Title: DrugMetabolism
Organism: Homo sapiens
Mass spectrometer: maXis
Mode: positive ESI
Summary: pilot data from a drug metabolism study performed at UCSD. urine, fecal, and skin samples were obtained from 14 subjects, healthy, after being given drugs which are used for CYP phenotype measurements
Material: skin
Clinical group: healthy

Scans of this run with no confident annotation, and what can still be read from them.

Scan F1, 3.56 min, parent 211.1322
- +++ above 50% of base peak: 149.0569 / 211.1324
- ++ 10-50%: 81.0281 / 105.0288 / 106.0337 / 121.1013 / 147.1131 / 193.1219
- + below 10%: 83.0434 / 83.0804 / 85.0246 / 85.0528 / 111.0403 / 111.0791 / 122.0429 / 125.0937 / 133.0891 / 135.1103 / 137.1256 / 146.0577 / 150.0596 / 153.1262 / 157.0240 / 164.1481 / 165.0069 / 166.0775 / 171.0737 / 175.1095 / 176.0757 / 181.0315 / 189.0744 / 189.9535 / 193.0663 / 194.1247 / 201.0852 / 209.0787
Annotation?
Composition C12H19O3+; not identified further. A better scan would help confirm this.

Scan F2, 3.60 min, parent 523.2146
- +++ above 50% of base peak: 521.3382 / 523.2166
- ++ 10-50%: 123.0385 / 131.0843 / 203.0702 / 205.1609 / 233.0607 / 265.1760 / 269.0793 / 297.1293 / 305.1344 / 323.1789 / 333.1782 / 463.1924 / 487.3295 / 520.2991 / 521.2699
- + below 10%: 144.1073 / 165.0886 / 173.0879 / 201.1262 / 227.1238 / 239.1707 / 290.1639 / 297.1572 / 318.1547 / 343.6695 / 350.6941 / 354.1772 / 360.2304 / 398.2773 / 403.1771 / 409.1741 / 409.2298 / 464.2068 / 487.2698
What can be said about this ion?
Best ion formula, uncertain: C24H36NaO11+. A better scan would help confirm this.

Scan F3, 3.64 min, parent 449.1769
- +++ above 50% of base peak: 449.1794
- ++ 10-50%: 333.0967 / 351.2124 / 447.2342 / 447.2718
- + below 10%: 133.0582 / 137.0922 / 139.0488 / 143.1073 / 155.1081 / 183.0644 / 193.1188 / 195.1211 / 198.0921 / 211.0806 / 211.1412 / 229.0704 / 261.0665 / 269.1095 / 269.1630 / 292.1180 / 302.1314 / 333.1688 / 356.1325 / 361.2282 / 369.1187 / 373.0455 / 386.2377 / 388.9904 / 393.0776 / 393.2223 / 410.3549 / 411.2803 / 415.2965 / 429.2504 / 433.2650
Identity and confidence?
Neutral losses: C6H12O6 to 269.1095. By mass alone: 143.1073 C8H15O2+. Formula: undetermined. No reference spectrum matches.

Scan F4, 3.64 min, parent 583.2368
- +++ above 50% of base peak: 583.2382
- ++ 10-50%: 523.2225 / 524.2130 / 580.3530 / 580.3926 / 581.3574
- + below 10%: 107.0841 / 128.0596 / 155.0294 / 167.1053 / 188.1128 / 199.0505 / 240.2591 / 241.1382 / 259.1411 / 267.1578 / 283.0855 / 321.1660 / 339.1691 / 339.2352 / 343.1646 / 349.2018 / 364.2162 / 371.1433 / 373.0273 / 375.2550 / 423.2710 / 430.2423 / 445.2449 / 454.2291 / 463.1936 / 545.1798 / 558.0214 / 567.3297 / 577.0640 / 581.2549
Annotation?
Best ion formula, uncertain: C26H40NaO13+. A better scan would help confirm this.

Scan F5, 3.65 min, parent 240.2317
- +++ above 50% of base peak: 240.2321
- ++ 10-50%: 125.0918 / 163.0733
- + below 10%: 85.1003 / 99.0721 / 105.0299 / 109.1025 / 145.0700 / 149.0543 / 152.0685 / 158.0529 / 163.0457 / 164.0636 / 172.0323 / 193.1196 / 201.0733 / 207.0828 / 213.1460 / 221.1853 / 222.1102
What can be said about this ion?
Composition C15H30NO+; not identified further. Possibly formed in the source.

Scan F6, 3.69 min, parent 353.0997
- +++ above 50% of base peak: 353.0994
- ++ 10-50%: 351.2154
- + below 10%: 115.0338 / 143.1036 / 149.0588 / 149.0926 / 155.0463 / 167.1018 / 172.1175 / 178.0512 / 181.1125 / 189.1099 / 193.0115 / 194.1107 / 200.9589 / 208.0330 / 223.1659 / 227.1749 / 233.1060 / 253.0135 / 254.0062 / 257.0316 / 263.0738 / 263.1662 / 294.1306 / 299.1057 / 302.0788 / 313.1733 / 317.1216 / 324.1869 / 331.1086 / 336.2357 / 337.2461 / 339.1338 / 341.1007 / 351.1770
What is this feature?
Composition C18H18NaO6+; not identified further. Another ion of the same compound would help confirm this.

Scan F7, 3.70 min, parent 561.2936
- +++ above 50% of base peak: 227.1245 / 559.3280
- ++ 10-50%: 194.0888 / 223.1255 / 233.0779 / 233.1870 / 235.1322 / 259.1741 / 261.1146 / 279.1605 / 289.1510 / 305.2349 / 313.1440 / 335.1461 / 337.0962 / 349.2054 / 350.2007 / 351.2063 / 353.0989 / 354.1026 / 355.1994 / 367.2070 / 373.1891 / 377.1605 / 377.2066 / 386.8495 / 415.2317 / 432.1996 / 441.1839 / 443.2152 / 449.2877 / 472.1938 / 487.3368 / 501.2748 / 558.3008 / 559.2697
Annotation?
Neutral losses: C2H4O2 to 501.2748, C6H10O4 to 415.2317. Formula: undetermined. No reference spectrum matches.

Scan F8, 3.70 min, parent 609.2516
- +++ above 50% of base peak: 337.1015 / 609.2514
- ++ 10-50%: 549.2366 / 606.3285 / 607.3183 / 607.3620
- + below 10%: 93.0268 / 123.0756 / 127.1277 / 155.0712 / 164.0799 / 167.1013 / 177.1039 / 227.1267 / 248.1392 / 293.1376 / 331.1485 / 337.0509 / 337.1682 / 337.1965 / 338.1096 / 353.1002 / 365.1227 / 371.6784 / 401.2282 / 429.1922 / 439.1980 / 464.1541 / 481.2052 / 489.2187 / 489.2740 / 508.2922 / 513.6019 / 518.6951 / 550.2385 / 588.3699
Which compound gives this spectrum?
Best ion formula, uncertain: C28H42NaO13+. A better scan would help confirm this.

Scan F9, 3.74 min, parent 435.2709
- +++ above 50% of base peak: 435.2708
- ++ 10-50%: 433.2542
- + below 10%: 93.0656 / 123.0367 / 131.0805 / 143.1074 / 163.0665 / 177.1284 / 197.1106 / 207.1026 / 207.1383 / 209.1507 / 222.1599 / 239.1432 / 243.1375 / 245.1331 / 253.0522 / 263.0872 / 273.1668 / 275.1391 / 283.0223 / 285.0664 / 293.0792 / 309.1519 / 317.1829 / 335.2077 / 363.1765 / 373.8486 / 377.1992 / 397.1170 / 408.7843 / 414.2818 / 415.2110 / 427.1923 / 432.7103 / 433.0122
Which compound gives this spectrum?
By mass alone: 143.1074 C8H15O2+. Formula: undetermined. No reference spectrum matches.

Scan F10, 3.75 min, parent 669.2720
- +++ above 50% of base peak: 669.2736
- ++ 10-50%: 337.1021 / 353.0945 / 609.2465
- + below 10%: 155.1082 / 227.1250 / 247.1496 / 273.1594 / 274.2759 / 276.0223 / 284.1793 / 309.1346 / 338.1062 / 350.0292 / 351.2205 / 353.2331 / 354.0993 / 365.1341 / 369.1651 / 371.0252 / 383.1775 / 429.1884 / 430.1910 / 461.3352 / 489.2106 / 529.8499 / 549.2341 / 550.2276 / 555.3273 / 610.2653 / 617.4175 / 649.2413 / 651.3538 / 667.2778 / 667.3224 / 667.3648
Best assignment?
Neutral losses: C2H4O2 to 609.2465, C6H12O6 to 489.2106. Formula: undetermined. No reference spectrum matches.

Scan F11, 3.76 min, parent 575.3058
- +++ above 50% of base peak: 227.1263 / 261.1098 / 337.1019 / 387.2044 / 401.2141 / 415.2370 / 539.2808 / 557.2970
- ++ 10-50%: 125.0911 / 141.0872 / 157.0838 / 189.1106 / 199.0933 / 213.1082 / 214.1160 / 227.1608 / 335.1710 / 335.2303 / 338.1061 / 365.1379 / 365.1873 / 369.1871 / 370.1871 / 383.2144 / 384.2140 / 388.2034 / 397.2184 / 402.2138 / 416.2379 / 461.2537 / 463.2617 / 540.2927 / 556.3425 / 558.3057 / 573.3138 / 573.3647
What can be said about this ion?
Composition C28H47O12+; not identified further. A better scan would help confirm this.

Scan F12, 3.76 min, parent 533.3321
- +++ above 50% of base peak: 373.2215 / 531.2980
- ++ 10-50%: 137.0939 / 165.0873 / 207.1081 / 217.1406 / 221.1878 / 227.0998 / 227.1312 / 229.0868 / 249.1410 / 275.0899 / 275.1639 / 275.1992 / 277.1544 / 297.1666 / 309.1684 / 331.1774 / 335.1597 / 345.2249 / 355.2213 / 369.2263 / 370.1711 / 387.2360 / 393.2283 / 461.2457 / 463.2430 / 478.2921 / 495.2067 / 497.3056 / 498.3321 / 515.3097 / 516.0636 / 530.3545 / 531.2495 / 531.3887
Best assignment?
Best ion formula, uncertain: C27H49O10+. A better scan would help confirm this.

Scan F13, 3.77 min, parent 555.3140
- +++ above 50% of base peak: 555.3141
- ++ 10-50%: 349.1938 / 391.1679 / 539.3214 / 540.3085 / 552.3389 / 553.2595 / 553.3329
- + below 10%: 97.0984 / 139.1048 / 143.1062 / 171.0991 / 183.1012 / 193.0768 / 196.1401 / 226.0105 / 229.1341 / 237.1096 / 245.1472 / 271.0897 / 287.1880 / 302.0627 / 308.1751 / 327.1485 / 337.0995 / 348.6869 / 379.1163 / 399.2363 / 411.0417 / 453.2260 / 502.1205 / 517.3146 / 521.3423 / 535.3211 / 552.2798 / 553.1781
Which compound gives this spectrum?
Best ion formula, uncertain: C27H48NaO10+. Another ion of the same compound would help confirm this.

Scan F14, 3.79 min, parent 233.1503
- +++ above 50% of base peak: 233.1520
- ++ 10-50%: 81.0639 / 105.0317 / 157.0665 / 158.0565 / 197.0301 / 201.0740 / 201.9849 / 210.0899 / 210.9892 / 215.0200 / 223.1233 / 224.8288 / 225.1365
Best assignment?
Best ion formula, uncertain: C13H22NaO2+. Another ion of the same compound would help confirm this.

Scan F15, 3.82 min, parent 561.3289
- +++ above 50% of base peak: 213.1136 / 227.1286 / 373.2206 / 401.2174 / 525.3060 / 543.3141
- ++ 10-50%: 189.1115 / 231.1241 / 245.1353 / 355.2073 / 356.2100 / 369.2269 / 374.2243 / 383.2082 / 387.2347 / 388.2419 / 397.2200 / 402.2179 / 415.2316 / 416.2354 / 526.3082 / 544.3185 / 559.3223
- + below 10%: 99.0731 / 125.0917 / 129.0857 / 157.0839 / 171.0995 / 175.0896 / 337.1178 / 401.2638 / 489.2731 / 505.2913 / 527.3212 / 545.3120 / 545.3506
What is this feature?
Best ion formula, uncertain: C28H49O11+.
Peaks:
  157.0839 C8H13O3+
  171.0995 C9H15O3+
  189.1115 C9H17O4+
  227.1286 C12H19O4+
  231.1241 C11H19O5+
  245.1353 C12H21O5+
  355.2073 C19H31O6+
  369.2269 C20H33O6+
  373.2206 C19H33O7+
  383.2082 C20H31O7+
  387.2347 C20H35O7+
  397.2200 C21H33O7+
  401.2174 C20H33O8+
  401.2638 C25H37O4+
  415.2316 C21H35O8+
  525.3060 C28H45O9+ loss of 2 H2O
  543.3141 C28H47O10+ loss of H2O

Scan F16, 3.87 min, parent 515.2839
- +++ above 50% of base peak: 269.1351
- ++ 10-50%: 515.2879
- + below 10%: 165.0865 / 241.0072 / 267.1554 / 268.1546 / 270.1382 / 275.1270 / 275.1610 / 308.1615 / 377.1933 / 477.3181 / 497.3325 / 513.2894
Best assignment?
Tentatively dibutyl (s)-malate, CCCCOC(=O)CC(O)C(=O)OCCCC (C12H22O5, [2M+Na]+). Another ion of the same compound would help confirm this.
Peaks:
  377.1933 C21H29O6+
